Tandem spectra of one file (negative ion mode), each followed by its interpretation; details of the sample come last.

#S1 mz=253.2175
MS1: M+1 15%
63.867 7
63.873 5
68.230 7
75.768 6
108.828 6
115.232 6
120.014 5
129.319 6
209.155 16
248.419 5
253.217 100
Composition C16H29O2-; not identified further. This scan alone may not settle the call. Eluted at 207 s. Energy setting: 77.

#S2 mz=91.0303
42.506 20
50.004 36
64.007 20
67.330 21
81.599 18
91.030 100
Composition C5H3N2-; not identified further. This scan alone may not settle the call. Eluted at 207 s. Energy setting: 77.

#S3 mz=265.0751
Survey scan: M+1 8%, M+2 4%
56.492 6
59.014 100 C2H3O2-
59.871 6
71.472 5
96.960 15 HO4S- loss of C10H16O2
154.507 6
169.769 5
Likely formula C10H18O6S ([M-H]-, ion C10H17O6S-). This scan alone may not settle the call. (p = 0.73). Eluted at 209 s. Energy setting: 77.

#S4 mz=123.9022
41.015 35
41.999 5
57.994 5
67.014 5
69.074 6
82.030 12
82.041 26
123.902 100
No annotation. Eluted at 208 s. Energy setting: 77.

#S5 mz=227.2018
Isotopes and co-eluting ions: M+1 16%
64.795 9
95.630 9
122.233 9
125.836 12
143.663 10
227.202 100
Composition C14H27O2-; not identified further. This scan alone may not settle the call. Eluted at 207 s. Energy setting: 77.

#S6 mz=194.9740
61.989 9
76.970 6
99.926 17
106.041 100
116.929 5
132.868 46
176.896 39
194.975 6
Likely inorganic or metal-containing ion. This scan alone may not settle the call. (p = 0.78) The spectrum may be mixed. Eluted at 209 s. Energy setting: 77.

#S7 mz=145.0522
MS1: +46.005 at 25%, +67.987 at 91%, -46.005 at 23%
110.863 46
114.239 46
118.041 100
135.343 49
Composition C7H5N4-; not identified further. This scan alone may not settle the call. Much of the strong signal is not assigned to this ion. Eluted at 207 s. Energy setting: 77.

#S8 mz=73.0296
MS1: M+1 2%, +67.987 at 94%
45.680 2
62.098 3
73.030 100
Composition C3H5O2-; not identified further. This scan alone may not settle the call. Eluted at 209 s. Energy setting: 77.

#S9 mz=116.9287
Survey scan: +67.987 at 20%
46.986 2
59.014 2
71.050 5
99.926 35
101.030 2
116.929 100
No annotation. Eluted at 207 s. Energy setting: 77.

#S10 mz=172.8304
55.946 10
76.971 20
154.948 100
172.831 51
Likely inorganic or metal-containing ion. This scan alone may not settle the call. (p = 0.78) The spectrum may be mixed. Eluted at 208 s. Energy setting: 77.

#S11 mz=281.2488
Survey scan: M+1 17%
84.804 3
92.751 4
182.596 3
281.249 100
Composition C18H33O2-; not identified further. This scan alone may not settle the call. Eluted at 210 s. Energy setting: 77.

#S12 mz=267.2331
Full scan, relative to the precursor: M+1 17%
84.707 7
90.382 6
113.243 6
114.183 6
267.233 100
Ion formula probably C17H31O2-. This scan alone may not settle the call. Eluted at 206 s. Energy setting: 77.

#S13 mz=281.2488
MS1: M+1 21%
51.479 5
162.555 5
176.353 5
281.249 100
Composition C18H33O2-; not identified further. This scan alone may not settle the call. Eluted at 206 s. Energy setting: 77.

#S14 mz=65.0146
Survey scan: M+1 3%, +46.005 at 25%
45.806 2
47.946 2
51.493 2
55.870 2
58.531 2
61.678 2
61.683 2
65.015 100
Ion formula probably C3HN2-. This scan alone may not settle the call. Eluted at 210 s. Energy setting: 77.

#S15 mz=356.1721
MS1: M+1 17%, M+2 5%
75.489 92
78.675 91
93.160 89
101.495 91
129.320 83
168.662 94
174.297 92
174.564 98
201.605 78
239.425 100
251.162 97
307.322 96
Ion formula probably C17H26NO7-. This scan alone may not settle the call. Much of the strong signal is not assigned to this ion. Eluted at 207 s. Energy setting: 77.

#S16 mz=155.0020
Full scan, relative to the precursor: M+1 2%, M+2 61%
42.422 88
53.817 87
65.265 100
Ion formula probably C3H7O5S-. This scan alone may not settle the call. Eluted at 209 s. Energy setting: 77.

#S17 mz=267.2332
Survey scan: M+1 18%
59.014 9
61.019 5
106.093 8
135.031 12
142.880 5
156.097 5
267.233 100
Ion formula probably C17H31O2-. Eluted at 210 s. Energy setting: 77.

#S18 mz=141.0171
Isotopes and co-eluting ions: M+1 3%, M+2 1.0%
59.014 100 C2H3O2- loss of C2H3NaO2
Ion formula probably C4H6NaO4-. Another ion of the same compound would help confirm this. (p = 0.80). Eluted at 210 s. Energy setting: 77.

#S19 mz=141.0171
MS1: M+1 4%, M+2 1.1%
59.014 100 C2H3O2- loss of C2H3NaO2
Ion formula probably C4H6NaO4-. Another ion of the same compound would help confirm this. (p = 0.85). Eluted at 207 s. Energy setting: 77.

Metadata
Species: Escherichia coli
Instrument: Thermo Orbitrap Exploris 240
Material: bacterial cell pellet
Strain: clinical isolate
Dose: 4x MIC
Time: 2 h
Data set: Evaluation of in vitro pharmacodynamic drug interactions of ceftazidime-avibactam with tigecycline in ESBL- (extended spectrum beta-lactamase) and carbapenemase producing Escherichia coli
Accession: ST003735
